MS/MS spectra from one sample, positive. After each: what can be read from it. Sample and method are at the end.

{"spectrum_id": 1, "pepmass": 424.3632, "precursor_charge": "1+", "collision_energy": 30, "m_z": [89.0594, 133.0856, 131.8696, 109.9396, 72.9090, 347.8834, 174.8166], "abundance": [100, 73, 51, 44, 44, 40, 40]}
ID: [M+NH4]+ of C22H46O6; a weak lead is Laureth-5, CCCCCCCCCCCCOCCOCCOCCOCCOCCO or something close to it. Much of the strong signal is not assigned to this ion. The spectrum may be mixed. RT 2.1 min.

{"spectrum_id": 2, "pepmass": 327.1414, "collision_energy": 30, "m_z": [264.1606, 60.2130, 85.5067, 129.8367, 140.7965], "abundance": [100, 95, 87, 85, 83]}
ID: Best ion formula, uncertain: C14H24NaO7+. This ion alone may not settle the call. Much of the strong signal is not assigned to this ion. The spectrum may be mixed. RT 2.1 min.

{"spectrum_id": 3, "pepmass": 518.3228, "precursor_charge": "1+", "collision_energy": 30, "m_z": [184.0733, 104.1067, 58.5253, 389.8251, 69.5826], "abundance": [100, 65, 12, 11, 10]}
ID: Tentatively the lipid LPC 18:3 (C26H48NO7P, [M+H]+). This scan alone may not settle the call. The spectrum may be mixed. RT 2.2 min.

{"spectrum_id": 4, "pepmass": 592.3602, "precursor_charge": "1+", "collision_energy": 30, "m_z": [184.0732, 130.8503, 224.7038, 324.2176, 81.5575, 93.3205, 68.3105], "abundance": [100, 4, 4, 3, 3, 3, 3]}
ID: Probably PS 23:0, C29H56NO10P, as [M+H-H2O]+. RT 2.2 min.

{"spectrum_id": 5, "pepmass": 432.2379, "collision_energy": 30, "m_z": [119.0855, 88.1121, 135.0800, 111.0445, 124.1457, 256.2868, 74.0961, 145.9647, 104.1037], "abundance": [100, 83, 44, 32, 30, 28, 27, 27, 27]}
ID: Best ion formula, uncertain: C24H34NO6+. This scan alone may not settle the call. The spectrum may be mixed. RT 2.3 min.

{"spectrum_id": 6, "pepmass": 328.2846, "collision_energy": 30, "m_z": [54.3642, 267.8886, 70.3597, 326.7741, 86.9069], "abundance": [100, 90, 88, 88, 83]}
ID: Best ion formula, uncertain: C19H38NO3+. This ion alone may not settle the call. Much of the strong signal is not assigned to this ion. The spectrum may be mixed. RT 2.3 min.

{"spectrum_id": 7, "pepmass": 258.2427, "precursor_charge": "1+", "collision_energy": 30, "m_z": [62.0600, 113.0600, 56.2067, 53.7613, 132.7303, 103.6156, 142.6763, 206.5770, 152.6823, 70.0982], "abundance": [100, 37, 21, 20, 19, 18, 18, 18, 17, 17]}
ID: Peaks explained: 113.0600 C6H9O2+, 62.0600 C2H8NO+. The ion is C15H32NO2+. Much of the strong signal is not assigned to this ion. RT 2.3 min.

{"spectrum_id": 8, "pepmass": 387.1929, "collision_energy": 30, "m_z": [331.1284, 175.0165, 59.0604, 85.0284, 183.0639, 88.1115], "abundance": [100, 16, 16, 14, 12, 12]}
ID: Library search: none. Formula: undetermined. Low-mass fragments fit 88.1115 C5H14N+, 85.0284 C4H5O2+, 59.0604 C2H7N2+. The spectrum may be mixed. RT 2.4 min.

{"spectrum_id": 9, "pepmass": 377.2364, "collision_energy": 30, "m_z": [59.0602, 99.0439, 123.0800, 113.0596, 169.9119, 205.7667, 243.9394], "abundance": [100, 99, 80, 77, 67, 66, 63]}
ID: Best ion formula, uncertain: C18H34NO7+. The selected precursor is its M+1 isotope peak. The spectrum may be mixed. RT 2.6 min.

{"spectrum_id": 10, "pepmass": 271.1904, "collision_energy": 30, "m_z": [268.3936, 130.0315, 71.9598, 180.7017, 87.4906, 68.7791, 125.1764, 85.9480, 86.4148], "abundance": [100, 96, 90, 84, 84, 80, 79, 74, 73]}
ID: Best ion formula, uncertain: C15H27O4+. This scan alone may not settle the call. Much of the strong signal is not assigned to this ion. The spectrum may be mixed. RT 2.6 min.

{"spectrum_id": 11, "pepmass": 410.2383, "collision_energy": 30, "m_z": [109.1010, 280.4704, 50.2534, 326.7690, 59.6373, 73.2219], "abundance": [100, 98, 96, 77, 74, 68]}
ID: Best ion formula, uncertain: C18H36NO9+. This ion alone may not settle the call. Much of the strong signal is not assigned to this ion. The spectrum may be mixed. RT 2.8 min.

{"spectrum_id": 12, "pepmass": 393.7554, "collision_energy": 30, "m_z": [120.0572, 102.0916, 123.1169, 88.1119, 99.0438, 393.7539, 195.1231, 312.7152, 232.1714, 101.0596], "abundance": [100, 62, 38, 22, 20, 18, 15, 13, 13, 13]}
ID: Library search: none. Formula: undetermined. Low-mass fragments fit 123.1169 C9H15+, 102.0916 C5H12NO+, 101.0596 C5H9O2+, 99.0438 C5H7O2+, 88.1119 C5H14N+. The spectrum may be mixed. RT 2.8 min.

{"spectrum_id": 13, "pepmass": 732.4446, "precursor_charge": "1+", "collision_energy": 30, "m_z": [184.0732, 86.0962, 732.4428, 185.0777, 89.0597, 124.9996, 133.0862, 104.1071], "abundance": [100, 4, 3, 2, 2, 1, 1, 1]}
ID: Best ion formula, uncertain: C37H67NO11P+. RT 3.0 min.

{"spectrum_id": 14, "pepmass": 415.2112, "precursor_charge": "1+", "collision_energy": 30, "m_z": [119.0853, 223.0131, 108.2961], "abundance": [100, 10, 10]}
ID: Best ion formula, uncertain: C24H31O6+. This scan alone may not settle the call. The spectrum may be mixed. RT 3.0 min.
Candidates, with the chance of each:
Schizandrin, COc1cc2c(c(OC)c1OC)-c1c(cc(OC)c(OC)c1OC)CC(C)(O)C(C)C2 as [M+H-H2O]+ 17%
Dimethyldibenzylidene sorbitol, Cc1ccc(C2OC3COC(c4ccc(C)c(C)c4)OC3C(C(O)CO)O2)cc1C as [M+H]+ 4%
something else 79%

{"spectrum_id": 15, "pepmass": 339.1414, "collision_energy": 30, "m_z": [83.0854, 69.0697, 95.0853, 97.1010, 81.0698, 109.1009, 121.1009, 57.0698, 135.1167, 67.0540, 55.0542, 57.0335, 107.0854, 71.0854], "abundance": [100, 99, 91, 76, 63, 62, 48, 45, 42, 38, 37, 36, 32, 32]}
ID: C15H24NaO7+; most likely C15H24O7 as [M+Na]+. No structure assigned. This ion alone may not settle the call. The spectrum may be mixed. RT 3.2 min.

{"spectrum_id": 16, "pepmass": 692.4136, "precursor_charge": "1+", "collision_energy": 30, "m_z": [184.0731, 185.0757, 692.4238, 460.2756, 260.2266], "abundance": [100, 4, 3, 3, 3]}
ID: Best ion formula, uncertain: C34H63NO11P+. This ion alone may not settle the call. RT 3.3 min.

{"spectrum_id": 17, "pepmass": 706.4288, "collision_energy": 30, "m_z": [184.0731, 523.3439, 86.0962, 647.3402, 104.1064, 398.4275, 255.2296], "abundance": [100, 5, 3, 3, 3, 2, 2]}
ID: Best ion formula, uncertain: C35H65NO11P+. This ion alone may not settle the call. RT 3.3 min.

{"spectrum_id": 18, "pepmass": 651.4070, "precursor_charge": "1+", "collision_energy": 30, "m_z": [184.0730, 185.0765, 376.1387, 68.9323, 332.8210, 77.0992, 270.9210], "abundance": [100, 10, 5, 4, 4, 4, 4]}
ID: Best ion formula, uncertain: C32H61NO10P+. The selected precursor is its M+1 isotope peak. RT 3.4 min.

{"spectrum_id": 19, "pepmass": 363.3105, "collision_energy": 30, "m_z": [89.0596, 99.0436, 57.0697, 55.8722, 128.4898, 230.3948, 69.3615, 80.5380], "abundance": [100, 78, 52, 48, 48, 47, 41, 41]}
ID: Main product ions: 99.0436 C5H7O2+, 57.0697 C4H9+. The ion is C20H43O5+. Likely class: Organooxygen compounds. The spectrum may be mixed. RT 3.5 min.
Candidates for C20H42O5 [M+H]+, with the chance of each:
3,6,9,12-Tetraoxatetracosan-1-ol, CCCCCCCCCCCCOCCOCCOCCOCCO 28%
4-butoxy-3-[(1R,2S)-1,3-dibutoxy-2-methylpropoxy]butan-2-ol, CCCCOCC(C)C(OCCCC)OC(COCCCC)C(C)O 4%
2-[2-[2-[2-(2-methylundecoxy)ethoxy]ethoxy]ethoxy]ethanol, CCCCCCCCCC(C)COCCOCCOCCOCCO 4%
something else 64%

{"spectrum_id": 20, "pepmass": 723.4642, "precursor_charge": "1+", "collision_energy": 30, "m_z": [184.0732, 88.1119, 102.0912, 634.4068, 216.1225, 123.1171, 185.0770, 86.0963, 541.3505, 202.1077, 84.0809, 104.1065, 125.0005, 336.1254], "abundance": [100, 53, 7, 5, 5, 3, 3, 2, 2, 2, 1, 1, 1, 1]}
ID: Tentatively the lipid PC 28:2;O3 (C36H68NO11P, [M+H]+). The selected precursor is its M+1 isotope peak. RT 3.6 min.

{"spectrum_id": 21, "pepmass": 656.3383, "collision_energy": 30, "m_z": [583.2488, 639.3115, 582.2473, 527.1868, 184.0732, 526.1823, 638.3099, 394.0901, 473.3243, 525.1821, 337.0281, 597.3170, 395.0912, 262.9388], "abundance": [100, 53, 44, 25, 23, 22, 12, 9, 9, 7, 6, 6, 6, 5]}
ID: Best ion formula, uncertain: C33H54NO8P2+. The selected precursor is its M+2 isotope peak. RT 3.6 min.

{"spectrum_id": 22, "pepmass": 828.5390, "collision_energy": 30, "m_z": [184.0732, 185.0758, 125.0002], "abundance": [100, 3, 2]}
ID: [M+H]+ of C44H78NO11P; a weak lead is CCCCCC=CCC1C(=CC2OC2CCCC(=O)OC(COC(=O)CCCCCCCCCCCCCCC)COP(=O)([O-])OCC[N+](C)(C)C)C(=O)CC1O or something close to it. The spectrum may be mixed. RT 3.6 min.
Candidates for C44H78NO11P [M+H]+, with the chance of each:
CCCCCC=CCC1C(=CC2OC2CCCC(=O)OC(COC(=O)CCCCCCCCCCCCCCC)COP(=O)([O-])OCC[N+](C)(C)C)C(=O)CC1O 41%
CCCCCCC=CCCCCCCCC(=O)OCC(COP(=O)([O-])OCC[N+](C)(C)C)OC(=O)CCCC=CCC1C(=O)CC(O)C1C=CC(O)CCCCC 3%
something else 56%

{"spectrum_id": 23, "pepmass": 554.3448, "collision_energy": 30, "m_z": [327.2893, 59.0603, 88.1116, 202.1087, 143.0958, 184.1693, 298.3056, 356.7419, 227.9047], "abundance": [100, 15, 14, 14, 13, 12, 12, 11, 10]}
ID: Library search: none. Formula: undetermined. Low-mass fragments fit 88.1116 C5H14N+, 59.0603 C2H7N2+. The spectrum may be mixed. RT 3.6 min.

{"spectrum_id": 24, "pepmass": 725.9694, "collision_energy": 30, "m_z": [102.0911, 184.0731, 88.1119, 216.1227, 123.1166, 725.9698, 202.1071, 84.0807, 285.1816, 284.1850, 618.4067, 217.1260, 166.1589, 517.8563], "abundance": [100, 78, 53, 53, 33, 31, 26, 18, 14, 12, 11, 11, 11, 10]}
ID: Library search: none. Formula: undetermined. Low-mass fragments fit 166.1589 C11H20N+, 123.1166 C9H15+, 102.0911 C5H12NO+, 88.1119 C5H14N+, 84.0807 C5H10N+. Often a marker: 84.0807 (lysine or pipecolate immonium); isomers are possible. The spectrum may be mixed. RT 3.7 min.

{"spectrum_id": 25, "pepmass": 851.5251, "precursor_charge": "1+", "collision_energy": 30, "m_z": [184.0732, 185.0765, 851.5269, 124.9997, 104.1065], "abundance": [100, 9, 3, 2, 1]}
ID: Best ion formula, uncertain: C46H77NO11P+. The selected precursor is its M+1 isotope peak. RT 3.7 min.

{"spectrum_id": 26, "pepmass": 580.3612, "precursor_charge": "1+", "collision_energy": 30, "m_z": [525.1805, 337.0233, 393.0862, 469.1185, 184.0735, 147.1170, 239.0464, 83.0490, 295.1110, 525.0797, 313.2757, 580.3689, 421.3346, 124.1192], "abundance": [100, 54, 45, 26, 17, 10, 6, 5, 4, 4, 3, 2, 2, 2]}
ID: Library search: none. Formula: undetermined. Low-mass fragments fit 147.1170 C11H15+, 83.0490 C5H7O+. RT 3.7 min.

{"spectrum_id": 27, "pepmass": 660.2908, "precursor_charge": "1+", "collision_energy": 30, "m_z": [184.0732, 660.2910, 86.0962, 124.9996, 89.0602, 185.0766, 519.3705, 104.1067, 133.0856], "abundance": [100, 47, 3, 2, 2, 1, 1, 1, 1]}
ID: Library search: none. Formula: undetermined. The spectrum may be mixed. RT 3.7 min.

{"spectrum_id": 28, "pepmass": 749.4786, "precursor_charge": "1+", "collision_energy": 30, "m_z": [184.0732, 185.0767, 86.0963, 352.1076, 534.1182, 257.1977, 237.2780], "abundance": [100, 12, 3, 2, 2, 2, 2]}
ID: Tentatively the lipid PC 30:3;O3 (C38H70NO11P, [M+H]+). The selected precursor is its M+1 isotope peak. RT 3.7 min.

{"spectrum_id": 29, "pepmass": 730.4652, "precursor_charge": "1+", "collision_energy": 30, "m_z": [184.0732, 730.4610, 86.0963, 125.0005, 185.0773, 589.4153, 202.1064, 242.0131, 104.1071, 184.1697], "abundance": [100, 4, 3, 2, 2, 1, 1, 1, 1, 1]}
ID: C38H69NO10P+; most likely C38H68NO10P as [M+H]+. No structure assigned. RT 3.7 min.

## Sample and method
Sample origin: Caenorhabditis elegans
Acquired on: Thermo Orbitrap ID-X Tribrid
Study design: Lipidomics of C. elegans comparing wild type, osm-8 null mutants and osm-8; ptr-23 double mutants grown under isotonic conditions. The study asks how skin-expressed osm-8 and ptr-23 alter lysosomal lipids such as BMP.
Run details: method: positive mode lipidomics, C18; time: day 1 adult; medium: NGM plates with OP50, 51 mM NaCl; material: whole worms (day 1 adults); genotype: osm-8(dr170) ptr-23(dr180) double mutant
Dataset: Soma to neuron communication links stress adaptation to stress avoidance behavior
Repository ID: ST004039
